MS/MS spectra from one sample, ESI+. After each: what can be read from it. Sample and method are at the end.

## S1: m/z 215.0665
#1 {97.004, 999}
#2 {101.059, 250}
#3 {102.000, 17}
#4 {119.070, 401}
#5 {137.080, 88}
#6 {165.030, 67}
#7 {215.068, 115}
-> Ion formula probably C6H16O6P+. Class: Organic phosphonic acids and derivatives. RT = 3.2 min

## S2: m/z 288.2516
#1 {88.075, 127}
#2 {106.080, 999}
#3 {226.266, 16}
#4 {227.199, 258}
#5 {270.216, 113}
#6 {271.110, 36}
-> Fragment formulas: 227.199 C14H27O2+, 88.075 C4H10NO+. Ion formula probably C16H34NO3+. Some main peaks are unassigned, so the spectrum may be mixed. RT = 3.2 min

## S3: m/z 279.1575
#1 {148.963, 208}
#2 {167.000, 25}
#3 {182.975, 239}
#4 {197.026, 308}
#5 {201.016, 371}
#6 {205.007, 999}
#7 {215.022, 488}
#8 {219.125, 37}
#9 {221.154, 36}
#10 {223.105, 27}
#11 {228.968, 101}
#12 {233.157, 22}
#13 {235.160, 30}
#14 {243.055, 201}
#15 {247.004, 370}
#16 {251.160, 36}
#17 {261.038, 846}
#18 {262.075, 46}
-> Ion formula C16H23O4+; adduct and structure open. A better scan would help confirm this. Some main peaks are unassigned, so the spectrum may be mixed. RT = 3.3 min

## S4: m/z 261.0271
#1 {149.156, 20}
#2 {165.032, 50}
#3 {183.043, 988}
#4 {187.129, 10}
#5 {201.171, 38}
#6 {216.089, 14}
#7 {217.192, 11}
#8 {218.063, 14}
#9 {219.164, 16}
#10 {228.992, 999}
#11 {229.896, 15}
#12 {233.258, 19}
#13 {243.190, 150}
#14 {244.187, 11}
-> Likely metal adduct ion. A better scan would help confirm this. RT = 3.3 min

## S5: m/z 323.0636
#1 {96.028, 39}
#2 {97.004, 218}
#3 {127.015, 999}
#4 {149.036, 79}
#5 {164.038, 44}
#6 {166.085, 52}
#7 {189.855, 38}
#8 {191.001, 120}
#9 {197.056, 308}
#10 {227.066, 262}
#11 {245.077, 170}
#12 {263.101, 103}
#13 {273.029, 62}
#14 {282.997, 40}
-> Ion formula probably C8H21O9P2+. RT = 3.3 min

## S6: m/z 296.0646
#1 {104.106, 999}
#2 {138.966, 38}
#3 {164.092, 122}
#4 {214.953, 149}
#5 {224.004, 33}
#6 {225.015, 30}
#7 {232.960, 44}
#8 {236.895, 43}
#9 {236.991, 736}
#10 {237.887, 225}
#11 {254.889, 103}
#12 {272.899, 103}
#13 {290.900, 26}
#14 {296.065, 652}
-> Precursor loses C3H9N to 236.991. Tentatively Glycero-3-phosphocholine, C[N+](C)(C)CCOP(=O)([O-])OCC(O)CO (C8H20NO6P, [M+K]+). RT = 3.5 min.
Structure candidates for C8H20NO6P [M+K]+, most likely first: 0.68 Glycero-3-phosphocholine, C[N+](C)(C)CCOP(=O)([O-])OCC(O)CO; 0.32 not listed

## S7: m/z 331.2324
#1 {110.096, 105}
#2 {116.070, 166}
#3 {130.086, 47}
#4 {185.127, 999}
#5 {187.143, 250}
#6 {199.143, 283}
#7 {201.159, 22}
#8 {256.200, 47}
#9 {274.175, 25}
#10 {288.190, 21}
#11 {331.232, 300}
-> Low-mass fragments fit 116.070 C5H10NO2+, 110.096 C7H12N+. Candidate ion formulas, none certain: C15H31N4O4+ (100% of fragment height). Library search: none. RT = 3.7 min

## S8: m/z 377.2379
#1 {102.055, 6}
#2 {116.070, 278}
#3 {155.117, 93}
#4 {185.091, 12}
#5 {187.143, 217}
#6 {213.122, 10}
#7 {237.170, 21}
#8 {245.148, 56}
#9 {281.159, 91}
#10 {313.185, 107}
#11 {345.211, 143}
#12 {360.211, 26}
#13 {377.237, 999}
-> Tentatively COC(=O)NCCCNCCCCN(CCCNC(=O)OC)C(=O)OC (C16H32N4O6, [M+H]+). RT = 3.7 min.
Structure candidates for C16H32N4O6 [M+H]+, most likely first: 0.70 COC(=O)NCCCNCCCCN(CCCNC(=O)OC)C(=O)OC; 0.30 not listed

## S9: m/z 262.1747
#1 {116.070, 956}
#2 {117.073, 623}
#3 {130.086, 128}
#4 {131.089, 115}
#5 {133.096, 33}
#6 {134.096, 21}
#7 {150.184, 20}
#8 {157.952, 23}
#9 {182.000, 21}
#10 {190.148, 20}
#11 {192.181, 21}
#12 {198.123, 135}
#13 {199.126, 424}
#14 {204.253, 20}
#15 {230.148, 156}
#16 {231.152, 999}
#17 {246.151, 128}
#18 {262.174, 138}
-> Precursor loses CH4O to 230.148. Ion formula probably C11H24N3O4+. A better scan would help confirm this. Some main peaks are unassigned, so the spectrum may be mixed. RT = 3.9 min

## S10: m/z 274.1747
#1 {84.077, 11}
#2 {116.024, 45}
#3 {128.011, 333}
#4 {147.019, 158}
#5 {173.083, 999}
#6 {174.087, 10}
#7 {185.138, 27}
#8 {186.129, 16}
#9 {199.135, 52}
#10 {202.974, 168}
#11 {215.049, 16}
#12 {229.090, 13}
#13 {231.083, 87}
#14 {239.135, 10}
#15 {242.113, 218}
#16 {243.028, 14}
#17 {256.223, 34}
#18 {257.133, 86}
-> Ion formula probably C12H24N3O4+. A better scan would help confirm this. RT = 3.9 min

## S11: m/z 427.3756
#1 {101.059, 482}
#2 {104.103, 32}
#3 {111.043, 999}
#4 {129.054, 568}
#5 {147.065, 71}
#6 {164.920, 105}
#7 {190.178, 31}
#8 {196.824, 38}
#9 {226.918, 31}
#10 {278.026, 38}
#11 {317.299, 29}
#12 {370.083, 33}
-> Fragments: 129.054 C6H9O3+, 111.043 C6H7O2+. Likely formula C26H50O4 ([M+H]+, ion C26H51O4+). RT = 4.0 min.
Structure candidates for C26H50O4 [M+H]+, most likely first: 0.21 bis(8-methylnonyl) hexanedioate, CC(C)CCCCCCCOC(=O)CCCCC(=O)OCCCCCCCC(C)C; 0.08 didecyl hexanedioate, CCCCCCCCCCOC(=O)CCCCC(=O)OCCCCCCCCCC; 0.03 bis(5-methyl-2-propan-2-ylhexyl) hexanedioate, CC(C)CCC(COC(=O)CCCCC(=O)OCC(CCC(C)C)C(C)C)C(C)C; 0.68 not listed

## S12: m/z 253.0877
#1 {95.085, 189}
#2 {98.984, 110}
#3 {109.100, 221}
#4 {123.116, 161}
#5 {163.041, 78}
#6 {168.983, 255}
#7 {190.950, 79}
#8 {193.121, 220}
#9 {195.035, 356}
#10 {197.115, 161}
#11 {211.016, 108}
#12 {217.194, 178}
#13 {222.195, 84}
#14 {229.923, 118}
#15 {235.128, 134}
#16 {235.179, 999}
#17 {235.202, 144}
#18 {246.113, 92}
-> Low-mass fragments fit 123.116 C9H15+, 109.100 C8H13+, 95.085 C7H11+. No formula scored well. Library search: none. RT = 4.3 min

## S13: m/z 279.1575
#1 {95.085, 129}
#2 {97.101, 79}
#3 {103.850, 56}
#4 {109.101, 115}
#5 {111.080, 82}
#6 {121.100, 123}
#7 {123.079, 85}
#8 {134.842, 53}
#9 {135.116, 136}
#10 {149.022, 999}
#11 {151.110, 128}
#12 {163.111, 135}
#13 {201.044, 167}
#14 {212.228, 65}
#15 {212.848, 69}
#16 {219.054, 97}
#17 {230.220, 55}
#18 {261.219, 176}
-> Likely formula C16H22O4 ([M+H]+, ion C16H23O4+). Class: Benzene and substituted derivatives. RT = 4.4 min.
Structure candidates for C16H22O4 [M+H]+, most likely first: 0.09 Dibutyl phthalate, CCCCOC(=O)c1ccccc1C(=O)OCCCC; 0.03 Diisobutyl phthalate, CC(C)COC(=O)c1ccccc1C(=O)OCC(C)C; 0.88 not listed

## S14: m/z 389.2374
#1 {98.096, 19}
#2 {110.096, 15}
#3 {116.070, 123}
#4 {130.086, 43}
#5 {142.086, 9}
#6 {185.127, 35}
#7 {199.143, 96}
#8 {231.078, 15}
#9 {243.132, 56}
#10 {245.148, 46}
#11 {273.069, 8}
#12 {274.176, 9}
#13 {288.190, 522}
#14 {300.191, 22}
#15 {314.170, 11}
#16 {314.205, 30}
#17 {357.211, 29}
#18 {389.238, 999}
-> Low-mass fragments fit 130.086 C6H12NO2+, 116.070 C5H10NO2+. Candidate ion formulas, none certain: C17H33N4O6+ (88% of fragment height). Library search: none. RT = 4.4 min

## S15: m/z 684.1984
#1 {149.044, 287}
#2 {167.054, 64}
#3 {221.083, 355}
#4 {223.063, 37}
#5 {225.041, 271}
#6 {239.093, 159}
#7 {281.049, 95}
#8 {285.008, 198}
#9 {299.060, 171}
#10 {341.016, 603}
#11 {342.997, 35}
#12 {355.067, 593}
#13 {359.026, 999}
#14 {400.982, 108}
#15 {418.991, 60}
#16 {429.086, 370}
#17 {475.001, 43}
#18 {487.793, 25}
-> Likely siloxane background ion. RT = 4.8 min

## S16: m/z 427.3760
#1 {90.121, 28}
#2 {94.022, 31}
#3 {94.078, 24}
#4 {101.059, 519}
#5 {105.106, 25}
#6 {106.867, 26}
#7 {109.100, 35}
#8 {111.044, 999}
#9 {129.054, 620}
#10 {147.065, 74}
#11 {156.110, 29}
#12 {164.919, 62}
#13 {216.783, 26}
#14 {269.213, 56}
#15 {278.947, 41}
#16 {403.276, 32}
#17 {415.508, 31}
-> Likely formula C26H50O4 ([M+H]+, ion C26H51O4+). Class: Fatty Acyls. RT = 5.2 min.
Structure candidates for C26H50O4 [M+H]+, most likely first: 0.21 bis(8-methylnonyl) hexanedioate, CC(C)CCCCCCCOC(=O)CCCCC(=O)OCCCCCCCC(C)C; 0.08 didecyl hexanedioate, CCCCCCCCCCOC(=O)CCCCC(=O)OCCCCCCCCCC; 0.03 bis(5-methyl-2-propan-2-ylhexyl) hexanedioate, CC(C)CCC(COC(=O)CCCCC(=O)OCC(CCC(C)C)C(C)C)C(C)C; 0.68 not listed

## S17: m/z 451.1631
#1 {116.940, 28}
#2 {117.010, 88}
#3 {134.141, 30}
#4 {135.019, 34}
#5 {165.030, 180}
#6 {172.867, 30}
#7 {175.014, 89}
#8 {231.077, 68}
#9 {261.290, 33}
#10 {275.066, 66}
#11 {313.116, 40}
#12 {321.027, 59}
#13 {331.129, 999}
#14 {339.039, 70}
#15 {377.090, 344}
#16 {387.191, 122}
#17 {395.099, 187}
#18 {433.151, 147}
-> Candidate ion formulas, none certain: C19H33O8P2+ (79% of fragment height). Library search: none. RT = 5.2 min

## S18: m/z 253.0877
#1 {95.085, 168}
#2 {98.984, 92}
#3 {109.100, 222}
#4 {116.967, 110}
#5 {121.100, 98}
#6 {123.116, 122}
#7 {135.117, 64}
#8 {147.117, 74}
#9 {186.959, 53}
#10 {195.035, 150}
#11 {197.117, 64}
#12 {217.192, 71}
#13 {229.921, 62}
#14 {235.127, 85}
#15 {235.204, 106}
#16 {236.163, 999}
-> Low-mass fragments fit 123.116 C9H15+, 109.100 C8H13+, 95.085 C7H11+. No formula scored well. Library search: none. RT = 5.3 min

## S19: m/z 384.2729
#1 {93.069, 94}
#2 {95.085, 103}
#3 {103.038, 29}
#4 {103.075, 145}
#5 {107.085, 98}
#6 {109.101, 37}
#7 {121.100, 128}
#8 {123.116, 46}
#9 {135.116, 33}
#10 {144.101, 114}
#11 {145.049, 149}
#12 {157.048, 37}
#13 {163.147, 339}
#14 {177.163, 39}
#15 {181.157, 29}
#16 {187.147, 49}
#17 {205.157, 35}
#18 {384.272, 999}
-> Low-mass fragments fit 163.147 C12H19+, 121.100 C9H13+, 103.075 C5H11O2+. No formula scored well. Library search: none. RT = 5.6 min

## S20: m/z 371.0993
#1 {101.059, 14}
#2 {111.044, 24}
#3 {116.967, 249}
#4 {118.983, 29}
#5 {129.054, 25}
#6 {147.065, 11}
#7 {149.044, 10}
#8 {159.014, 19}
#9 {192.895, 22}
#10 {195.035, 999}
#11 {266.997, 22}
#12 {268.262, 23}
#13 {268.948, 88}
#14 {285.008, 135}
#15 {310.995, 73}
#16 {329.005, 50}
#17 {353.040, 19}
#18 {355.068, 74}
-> Likely siloxane background ion. A better scan would help confirm this. RT = 5.8 min

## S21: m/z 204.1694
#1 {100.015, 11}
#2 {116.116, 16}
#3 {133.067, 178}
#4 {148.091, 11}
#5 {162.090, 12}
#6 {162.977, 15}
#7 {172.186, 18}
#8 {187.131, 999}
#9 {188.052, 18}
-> Ion formula C9H22N3O2+; adduct and structure open. A better scan would help confirm this. RT = 6.0 min

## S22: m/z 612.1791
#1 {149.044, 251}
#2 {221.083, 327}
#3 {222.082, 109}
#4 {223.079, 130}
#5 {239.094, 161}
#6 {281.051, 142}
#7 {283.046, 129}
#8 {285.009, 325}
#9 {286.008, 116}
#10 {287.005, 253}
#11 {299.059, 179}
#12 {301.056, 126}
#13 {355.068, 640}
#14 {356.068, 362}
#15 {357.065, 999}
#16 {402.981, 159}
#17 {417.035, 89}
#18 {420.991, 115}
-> Low-mass fragments fit 149.044 C5H9O5+. No formula scored well. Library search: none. RT = 6.0 min

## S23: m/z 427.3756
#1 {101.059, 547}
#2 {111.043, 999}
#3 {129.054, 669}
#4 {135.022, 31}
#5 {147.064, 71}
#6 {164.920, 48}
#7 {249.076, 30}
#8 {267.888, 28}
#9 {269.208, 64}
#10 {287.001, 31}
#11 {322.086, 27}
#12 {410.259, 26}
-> Likely formula C26H50O4 ([M+H]+, ion C26H51O4+). Class: Fatty Acyls. RT = 6.2 min.
Structure candidates for C26H50O4 [M+H]+, most likely first: 0.21 bis(8-methylnonyl) hexanedioate, CC(C)CCCCCCCOC(=O)CCCCC(=O)OCCCCCCCC(C)C; 0.08 didecyl hexanedioate, CCCCCCCCCCOC(=O)CCCCC(=O)OCCCCCCCCCC; 0.03 bis(5-methyl-2-propan-2-ylhexyl) hexanedioate, CC(C)CCC(COC(=O)CCCCC(=O)OCC(CCC(C)C)C(C)C)C(C)C; 0.68 not listed

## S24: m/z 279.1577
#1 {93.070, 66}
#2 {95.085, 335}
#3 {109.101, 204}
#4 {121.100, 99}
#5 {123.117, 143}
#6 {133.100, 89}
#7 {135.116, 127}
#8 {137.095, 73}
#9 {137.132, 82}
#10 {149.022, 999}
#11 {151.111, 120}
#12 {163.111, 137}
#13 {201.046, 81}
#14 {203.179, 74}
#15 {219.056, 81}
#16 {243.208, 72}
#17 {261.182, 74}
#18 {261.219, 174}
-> Fragment formulas: 149.022 C8H5O3+, 95.085 C7H11+. Likely formula C16H22O4 ([M+H]+, ion C16H23O4+). Class: Benzene and substituted derivatives. RT = 6.5 min.
Structure candidates for C16H22O4 [M+H]+, most likely first: 0.30 Dibutyl phthalate, CCCCOC(=O)c1ccccc1C(=O)OCCCC; 0.10 Diisobutyl phthalate, CC(C)COC(=O)c1ccccc1C(=O)OCC(C)C; 0.04 MEHP, CCCCC(CC)COC(=O)c1ccccc1C(=O)O; 0.56 not listed

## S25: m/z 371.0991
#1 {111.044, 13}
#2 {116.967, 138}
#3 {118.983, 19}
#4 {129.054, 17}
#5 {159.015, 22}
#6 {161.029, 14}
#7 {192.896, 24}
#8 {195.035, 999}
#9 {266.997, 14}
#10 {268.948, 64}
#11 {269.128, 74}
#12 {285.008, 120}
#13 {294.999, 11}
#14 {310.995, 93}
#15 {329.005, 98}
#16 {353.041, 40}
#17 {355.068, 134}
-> Likely siloxane background ion. A better scan would help confirm this. RT = 6.9 min

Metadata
Sample origin: Mus musculus
Instrument: LTQ Orbitrap Velos Pro
This injection: material: lung; time: 1 days; method: lipidomics LC-MS/MS positive mode, LTQ Orbitrap Velos Pro
Data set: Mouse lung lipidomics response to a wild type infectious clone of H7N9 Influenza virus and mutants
Keywords: omics, lipidomics, H7N9
MassIVE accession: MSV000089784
